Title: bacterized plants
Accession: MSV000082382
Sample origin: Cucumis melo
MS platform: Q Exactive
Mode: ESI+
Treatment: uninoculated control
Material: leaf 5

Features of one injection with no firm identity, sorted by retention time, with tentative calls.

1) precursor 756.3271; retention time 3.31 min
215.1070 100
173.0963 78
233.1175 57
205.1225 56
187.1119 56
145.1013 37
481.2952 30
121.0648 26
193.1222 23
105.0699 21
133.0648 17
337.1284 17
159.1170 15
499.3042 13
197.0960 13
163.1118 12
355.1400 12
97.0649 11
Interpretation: Small ions: 163.1118 C11H15O+, 159.1170 C12H15+, 145.1013 C11H13+, 121.0648 C8H9O+, 105.0699 C8H9+, 97.0649 C6H9O+.

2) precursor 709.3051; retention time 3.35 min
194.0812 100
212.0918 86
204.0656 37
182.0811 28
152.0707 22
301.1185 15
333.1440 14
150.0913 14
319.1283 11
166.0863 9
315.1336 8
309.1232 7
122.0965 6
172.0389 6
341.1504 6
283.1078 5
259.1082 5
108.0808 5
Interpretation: Small ions: 152.0707 C8H10NO2+, 150.0913 C9H12NO+, 122.0965 C8H12N+.

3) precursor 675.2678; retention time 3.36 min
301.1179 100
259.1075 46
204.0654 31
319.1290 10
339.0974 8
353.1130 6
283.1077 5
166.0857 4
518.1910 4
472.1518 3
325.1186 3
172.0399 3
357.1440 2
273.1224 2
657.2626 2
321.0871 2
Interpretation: C35H39N4O10+; most likely C35H38N4O10 as [M+H]+. No structure assigned. A better scan would help confirm this. Confidence 0.74.
Peak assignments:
166.0857 C9H12NO2+
204.0654 C11H10NO3+
259.1075 C14H15N2O3+
283.1077 C16H15N2O3+
301.1179 C16H17N2O4+
319.1290 C16H19N2O5+
339.0974 C18H15N2O5+
353.1130 C19H17N2O5+
518.1910 C28H28N3O7+

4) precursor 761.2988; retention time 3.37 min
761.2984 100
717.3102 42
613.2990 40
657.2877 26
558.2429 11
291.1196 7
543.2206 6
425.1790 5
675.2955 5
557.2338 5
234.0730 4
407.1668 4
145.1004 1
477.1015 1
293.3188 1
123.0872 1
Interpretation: C36H50NaO16+; most likely C36H50O16 as [M+Na]+. No structure assigned. Confidence 0.88.
Peak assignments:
291.1196 C14H20NaO5+
407.1668 C19H28NaO8+
425.1790 C19H30NaO9+
557.2338 C28H38NaO10+
558.2429 C28H39NaO10+•
657.2877 C33H46NaO12+
717.3102 C35H50NaO14+ (loss of CO2)
761.2984 C36H50NaO16+ (precursor)

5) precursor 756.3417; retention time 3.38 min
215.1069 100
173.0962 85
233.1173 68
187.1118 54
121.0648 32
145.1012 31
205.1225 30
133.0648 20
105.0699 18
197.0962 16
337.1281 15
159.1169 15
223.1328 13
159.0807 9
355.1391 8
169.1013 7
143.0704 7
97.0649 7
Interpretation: Best ion formula, uncertain: C36H54NO16+. Confidence 0.57.
Peak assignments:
97.0649 C6H9O+
105.0699 C8H9+
121.0648 C8H9O+
133.0648 C9H9O+
143.0704 C7H11O3+
145.1012 C11H13+
159.0807 C11H11O+
159.1169 C12H15+
169.1013 C13H13+
173.0962 C12H13O+
187.1118 C13H15O+
197.0962 C14H13O+
205.1225 C13H17O2+
215.1069 C14H15O2+
223.1328 C13H19O3+
233.1173 C14H17O3+
337.1281 C17H21O7+
355.1391 C17H23O8+

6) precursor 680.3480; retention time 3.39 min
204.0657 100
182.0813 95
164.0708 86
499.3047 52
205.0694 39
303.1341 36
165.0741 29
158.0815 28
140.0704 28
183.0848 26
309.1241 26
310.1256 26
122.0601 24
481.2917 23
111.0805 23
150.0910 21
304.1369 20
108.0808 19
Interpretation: Small ions: 158.0815 C7H12NO3+, 140.0704 C7H10NO2+, 122.0601 C7H8NO+, 111.0805 C7H11O+, 108.0808 C7H10N+.

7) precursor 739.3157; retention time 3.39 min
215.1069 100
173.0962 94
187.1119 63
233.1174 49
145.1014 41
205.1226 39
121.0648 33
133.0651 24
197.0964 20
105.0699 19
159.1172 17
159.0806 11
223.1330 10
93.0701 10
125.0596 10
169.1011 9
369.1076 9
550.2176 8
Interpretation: Best ion formula, uncertain: C36H51O16+. Another ion of the same compound would help confirm this. Confidence 0.74.
Peak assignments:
93.0701 C7H9+
105.0699 C8H9+
121.0648 C8H9O+
125.0596 C7H9O2+
133.0651 C9H9O+
145.1014 C11H13+
159.0806 C11H11O+
159.1172 C12H15+
169.1011 C13H13+
173.0962 C12H13O+
187.1119 C13H15O+
197.0964 C14H13O+
205.1226 C13H17O2+
215.1069 C14H15O2+
223.1330 C13H19O3+
233.1174 C14H17O3+

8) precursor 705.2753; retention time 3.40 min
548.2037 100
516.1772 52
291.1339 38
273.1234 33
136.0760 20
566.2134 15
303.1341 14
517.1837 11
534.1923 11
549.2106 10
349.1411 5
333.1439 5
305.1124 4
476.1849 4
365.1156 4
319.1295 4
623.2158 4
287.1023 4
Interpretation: Small ions: 136.0760 C8H10NO+.

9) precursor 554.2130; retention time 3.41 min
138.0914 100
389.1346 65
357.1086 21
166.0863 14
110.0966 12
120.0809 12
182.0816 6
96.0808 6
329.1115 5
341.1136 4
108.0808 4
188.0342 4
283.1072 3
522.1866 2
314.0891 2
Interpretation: Candidate ion formulas, none certain: C28H32N3O9+ 0.11. Small ions: 138.0914 C8H12NO+, 120.0809 C8H10N+, 110.0966 C7H12N+, 96.0808 C6H10N+.

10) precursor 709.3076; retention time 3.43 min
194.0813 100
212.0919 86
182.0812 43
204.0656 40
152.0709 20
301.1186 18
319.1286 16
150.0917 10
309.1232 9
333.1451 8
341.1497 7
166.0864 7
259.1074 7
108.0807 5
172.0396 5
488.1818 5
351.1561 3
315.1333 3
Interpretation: Small ions: 152.0709 C8H10NO2+, 150.0917 C9H12NO+, 108.0807 C7H10N+.

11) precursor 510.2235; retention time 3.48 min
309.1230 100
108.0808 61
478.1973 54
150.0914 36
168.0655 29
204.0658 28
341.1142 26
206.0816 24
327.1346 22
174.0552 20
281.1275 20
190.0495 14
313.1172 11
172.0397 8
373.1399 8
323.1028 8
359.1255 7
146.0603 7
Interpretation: Best ion formula, uncertain: C27H32N3O7+. Confidence 0.85.
Peak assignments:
108.0808 C7H10N+
146.0603 C9H8NO+
150.0914 C9H12NO+
168.0655 C8H10NO3+
172.0397 C10H6NO2+
174.0552 C10H8NO2+
190.0495 C10H8NO3+
204.0658 C11H10NO3+
206.0816 C11H12NO3+
281.1275 C17H17N2O2+
309.1230 C18H17N2O3+
313.1172 C17H17N2O4+
323.1028 C18H15N2O4+
327.1346 C18H19N2O4+
341.1142 C18H17N2O5+
359.1255 C18H19N2O6+
373.1399 C19H21N2O6+
478.1973 C26H28N3O6+ (loss of CH4O)

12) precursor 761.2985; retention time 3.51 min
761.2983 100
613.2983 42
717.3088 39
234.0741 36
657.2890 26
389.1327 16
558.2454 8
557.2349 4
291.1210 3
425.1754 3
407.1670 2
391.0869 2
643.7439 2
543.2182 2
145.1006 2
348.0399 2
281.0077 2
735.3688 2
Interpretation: C36H50NaO16+; most likely C36H50O16 as [M+Na]+. No structure assigned. Confidence 0.84.
Peak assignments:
145.1006 C11H13+
291.1210 C14H20NaO5+
389.1327 C31H17+
391.0869 C15H19O12+
407.1670 C19H28NaO8+
543.2182 C27H36NaO10+
557.2349 C28H38NaO10+
613.2983 C32H46NaO10+
717.3088 C35H50NaO14+ (loss of CO2)
761.2983 C36H50NaO16+ (precursor)

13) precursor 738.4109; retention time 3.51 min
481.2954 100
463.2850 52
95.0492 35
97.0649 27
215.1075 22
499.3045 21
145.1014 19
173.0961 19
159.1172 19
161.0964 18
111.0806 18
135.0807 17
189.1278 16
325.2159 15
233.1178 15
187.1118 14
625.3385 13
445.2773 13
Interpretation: Tentatively Cucurbitacin B 2-O-beta-D-glucoside, CC(=O)OC(C)(C)C=CC(=O)C(C)(O)C1C(O)CC2(C)C3CC=C4C(CC(OC5OC(CO)C(O)C(O)C5O)C(=O)C4(C)C)C3(C)C(=O)CC12C or a related isomer (C38H56O13, [M+NH4]+). Likely class: Steroids and steroid derivatives. Confidence 0.70.
Peak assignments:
95.0492 C6H7O+
97.0649 C6H9O+
111.0806 C7H11O+
135.0807 C9H11O+
145.1014 C11H13+
159.1172 C12H15+
161.0964 C11H13O+
173.0961 C12H13O+
187.1118 C13H15O+
189.1278 C13H17O+
215.1075 C14H15O2+
233.1178 C14H17O3+
325.2159 C22H29O2+
481.2954 C30H41O5+
499.3045 C30H43O6+
625.3385 C36H49O9+
Possible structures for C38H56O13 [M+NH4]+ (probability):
Cucurbitacin B 2-O-beta-D-glucoside, CC(=O)OC(C)(C)C=CC(=O)C(C)(O)C1C(O)CC2(C)C3CC=C4C(CC(OC5OC(CO)C(O)C(O)C5O)C(=O)C4(C)C)C3(C)C(=O)CC12C 70%
CC(=O)OC(C)(C)C=CC(=O)C(C)(O)C1C(OC2OC(CO)C(O)C(O)C2O)CC2(C)C3CC=C4C(CC(O)C(=O)C4(C)C)C3(C)C(=O)CC12C 8%
not listed 22%

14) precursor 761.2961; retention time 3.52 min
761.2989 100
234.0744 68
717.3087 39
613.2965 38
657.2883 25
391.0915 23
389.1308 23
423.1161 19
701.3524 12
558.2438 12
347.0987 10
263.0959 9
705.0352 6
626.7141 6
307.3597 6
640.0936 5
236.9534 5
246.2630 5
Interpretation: C36H50NaO16+; most likely C36H50O16 as [M+Na]+. No structure assigned. A better scan would help confirm this. Confidence 0.81.
Peak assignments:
347.0987 C14H19O10+
558.2438 C28H39NaO10+•
613.2965 C32H46NaO10+
717.3087 C35H50NaO14+ (loss of CO2)
761.2989 C36H50NaO16+ (precursor)

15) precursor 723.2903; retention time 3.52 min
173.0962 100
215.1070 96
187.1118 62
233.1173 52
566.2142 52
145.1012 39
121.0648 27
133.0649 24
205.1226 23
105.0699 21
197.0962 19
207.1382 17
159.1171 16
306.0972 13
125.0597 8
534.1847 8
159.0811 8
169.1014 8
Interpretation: Small ions: 169.1014 C13H13+, 159.1171 C12H15+, 145.1012 C11H13+, 125.0597 C7H9O2+, 121.0648 C8H9O+, 105.0699 C8H9+.

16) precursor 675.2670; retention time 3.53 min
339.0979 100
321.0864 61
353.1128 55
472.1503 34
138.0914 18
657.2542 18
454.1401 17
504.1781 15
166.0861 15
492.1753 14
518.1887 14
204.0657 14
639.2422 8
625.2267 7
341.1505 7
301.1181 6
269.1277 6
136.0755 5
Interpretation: C35H39N4O10+; most likely C35H38N4O10 as [M+H]+. No structure assigned. A better scan would help confirm this. Confidence 0.74.
Peak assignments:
136.0755 C8H10NO+
138.0914 C8H12NO+
166.0861 C9H12NO2+
204.0657 C11H10NO3+
269.1277 C16H17N2O2+
301.1181 C16H17N2O4+
321.0864 C18H13N2O4+
339.0979 C18H15N2O5+
341.1505 C19H21N2O4+
353.1128 C19H17N2O5+
454.1401 C26H20N3O5+
472.1503 C26H22N3O6+
492.1753 C26H26N3O7+
518.1887 C25H30N2O10+•
657.2542 C35H37N4O9+ (loss of H2O)

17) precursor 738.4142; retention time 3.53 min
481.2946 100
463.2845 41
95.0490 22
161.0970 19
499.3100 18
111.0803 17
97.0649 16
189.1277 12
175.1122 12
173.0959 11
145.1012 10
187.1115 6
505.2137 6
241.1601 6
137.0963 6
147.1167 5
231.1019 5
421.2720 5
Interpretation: Small ions: 147.1167 C11H15+, 145.1012 C11H13+, 137.0963 C9H13O+, 111.0803 C7H11O+, 97.0649 C6H9O+, 95.0490 C6H7O+.

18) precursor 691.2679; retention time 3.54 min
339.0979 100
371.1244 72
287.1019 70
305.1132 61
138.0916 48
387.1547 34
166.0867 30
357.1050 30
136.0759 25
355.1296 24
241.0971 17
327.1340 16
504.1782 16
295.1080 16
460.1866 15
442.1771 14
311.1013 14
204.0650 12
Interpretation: Small ions: 166.0867 C9H12NO2+, 138.0916 C8H12NO+, 136.0759 C8H10NO+.

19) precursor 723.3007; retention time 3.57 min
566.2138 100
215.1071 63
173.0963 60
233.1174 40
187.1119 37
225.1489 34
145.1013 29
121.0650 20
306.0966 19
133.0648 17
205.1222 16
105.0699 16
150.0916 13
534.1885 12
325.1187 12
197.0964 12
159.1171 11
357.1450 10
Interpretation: Small ions: 159.1171 C12H15+, 150.0916 C9H12NO+, 145.1013 C11H13+, 121.0650 C8H9O+, 105.0699 C8H9+.

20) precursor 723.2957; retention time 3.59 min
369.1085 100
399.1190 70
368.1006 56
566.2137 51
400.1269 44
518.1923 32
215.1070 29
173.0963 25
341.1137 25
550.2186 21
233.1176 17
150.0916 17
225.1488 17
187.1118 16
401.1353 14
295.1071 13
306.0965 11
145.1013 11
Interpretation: Small ions: 150.0916 C9H12NO+, 145.1013 C11H13+.

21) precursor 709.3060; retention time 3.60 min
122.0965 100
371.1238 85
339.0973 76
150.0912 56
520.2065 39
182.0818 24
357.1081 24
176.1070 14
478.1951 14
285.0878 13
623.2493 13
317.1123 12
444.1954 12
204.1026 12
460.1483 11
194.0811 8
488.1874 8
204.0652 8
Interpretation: Small ions: 150.0912 C9H12NO+, 122.0965 C8H12N+.

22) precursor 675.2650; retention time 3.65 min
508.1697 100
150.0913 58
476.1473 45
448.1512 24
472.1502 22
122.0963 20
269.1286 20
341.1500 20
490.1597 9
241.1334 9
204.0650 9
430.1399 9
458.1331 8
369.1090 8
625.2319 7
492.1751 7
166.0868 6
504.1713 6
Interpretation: Small ions: 166.0868 C9H12NO2+, 150.0913 C9H12NO+, 122.0963 C8H12N+.

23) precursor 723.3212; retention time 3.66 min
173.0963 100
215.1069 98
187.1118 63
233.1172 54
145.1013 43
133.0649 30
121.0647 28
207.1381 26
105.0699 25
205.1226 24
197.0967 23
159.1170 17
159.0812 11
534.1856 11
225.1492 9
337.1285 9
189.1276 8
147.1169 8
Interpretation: Candidate ion formulas, none certain: C36H51O15+ 0.37; C34H52NaO15+ 0.09. Small ions: 159.1170 C12H15+, 147.1169 C11H15+, 145.1013 C11H13+, 121.0647 C8H9O+, 105.0699 C8H9+.

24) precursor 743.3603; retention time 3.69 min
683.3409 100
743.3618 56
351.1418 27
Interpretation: [M+Na]+ of C38H56O13; probably Cucurbitacin B 2-O-beta-D-glucoside, CC(=O)OC(C)(C)C=CC(=O)C(C)(O)C1C(O)CC2(C)C3CC=C4C(CC(OC5OC(CO)C(O)C(O)C5O)C(=O)C4(C)C)C3(C)C(=O)CC12C or a near isomer. Likely class: Steroids and steroid derivatives. Confidence 0.87.
Peak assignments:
351.1418 C16H24NaO7+
683.3409 C36H52NaO11+ (loss of C2H4O2)
743.3618 C38H56NaO13+ (precursor)
Possible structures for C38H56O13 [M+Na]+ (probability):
Cucurbitacin B 2-O-beta-D-glucoside, CC(=O)OC(C)(C)C=CC(=O)C(C)(O)C1C(O)CC2(C)C3CC=C4C(CC(OC5OC(CO)C(O)C(O)C5O)C(=O)C4(C)C)C3(C)C(=O)CC12C 49%
CC(=O)OC(C)(C)C=CC(=O)C(C)(O)C1C(OC2OC(CO)C(O)C(O)C2O)CC2(C)C3CC=C4C(CC(O)C(=O)C4(C)C)C3(C)C(=O)CC12C 5%
CC(=O)OC(C)(C)C=CC(=O)C(C)(O)C1C(O)CC2(C)C3CC=C4C(CC5OC6OC(CO)C(O)C(O)C6OC5(O)C4(C)C)C3(C)C(=O)CC12C 5%
not listed 41%

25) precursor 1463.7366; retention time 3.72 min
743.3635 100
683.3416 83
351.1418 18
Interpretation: Best ion formula, uncertain: C76H112NaO26+. Some main peaks are unassigned, so the spectrum may be mixed.
